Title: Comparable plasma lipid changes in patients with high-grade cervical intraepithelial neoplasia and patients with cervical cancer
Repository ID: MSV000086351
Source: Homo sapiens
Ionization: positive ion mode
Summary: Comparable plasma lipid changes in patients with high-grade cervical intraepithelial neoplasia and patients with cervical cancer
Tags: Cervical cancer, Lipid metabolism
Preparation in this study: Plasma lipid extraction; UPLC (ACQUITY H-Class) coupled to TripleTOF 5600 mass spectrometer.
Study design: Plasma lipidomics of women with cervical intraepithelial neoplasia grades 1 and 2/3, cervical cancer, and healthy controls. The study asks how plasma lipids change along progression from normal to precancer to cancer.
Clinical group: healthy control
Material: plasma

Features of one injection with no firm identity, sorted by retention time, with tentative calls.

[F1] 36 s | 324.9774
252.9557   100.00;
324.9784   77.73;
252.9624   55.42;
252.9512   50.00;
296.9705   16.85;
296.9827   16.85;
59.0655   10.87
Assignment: Likely inorganic or metal-containing ion. Confidence 0.65.

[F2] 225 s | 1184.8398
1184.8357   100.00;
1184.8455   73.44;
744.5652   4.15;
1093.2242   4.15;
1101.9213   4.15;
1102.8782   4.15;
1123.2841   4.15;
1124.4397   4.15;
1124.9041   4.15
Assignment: Ion formula probably C62H110N11O11+.

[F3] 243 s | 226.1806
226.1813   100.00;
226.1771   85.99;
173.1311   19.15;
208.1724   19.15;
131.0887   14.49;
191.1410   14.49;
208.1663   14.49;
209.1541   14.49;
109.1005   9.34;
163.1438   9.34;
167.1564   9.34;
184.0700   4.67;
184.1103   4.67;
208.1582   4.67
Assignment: Ion formula probably C13H24NO2+.

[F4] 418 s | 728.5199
728.5191   100.00 C40H75NO8P+ precursor;
184.0722   14.28 C5H15NO4P+;
726.2556   9.68
Assignment: Ion C40H75NO8P+, likely [M+H]+ of C40H74NO8P; structure open. A better scan would help confirm this. Confidence 0.76.

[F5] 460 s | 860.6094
860.6194   100.00 C46H86NO13+ precursor;
860.6070   71.58 C46H86NO13+ precursor;
842.5893   12.13;
536.5081   9.17 C34H66NO3+;
600.5378   9.17 C39H70NO3+
Assignment: A weak lead: Hex2Cer 34:2;O2, C46H85NO13, [M+H]+. A better scan would help confirm this. Confidence 0.68.

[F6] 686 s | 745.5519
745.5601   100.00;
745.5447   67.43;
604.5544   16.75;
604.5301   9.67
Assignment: Ion formula probably C40H78N2O8P+. A better scan would help confirm this.

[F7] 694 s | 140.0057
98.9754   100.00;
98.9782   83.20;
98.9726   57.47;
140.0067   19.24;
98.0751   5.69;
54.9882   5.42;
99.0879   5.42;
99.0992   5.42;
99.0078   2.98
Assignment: Likely inorganic or metal-containing ion. Confidence 0.65.

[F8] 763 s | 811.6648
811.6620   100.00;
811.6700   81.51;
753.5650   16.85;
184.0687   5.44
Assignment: Ion formula probably C47H92N2O6P+. A better scan would help confirm this.

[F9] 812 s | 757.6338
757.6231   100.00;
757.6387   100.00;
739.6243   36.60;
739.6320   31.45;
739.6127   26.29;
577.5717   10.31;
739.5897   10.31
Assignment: Ion formula probably C44H86NO8+. What was isolated is the M+1 isotope of that ion. Confidence 0.78.
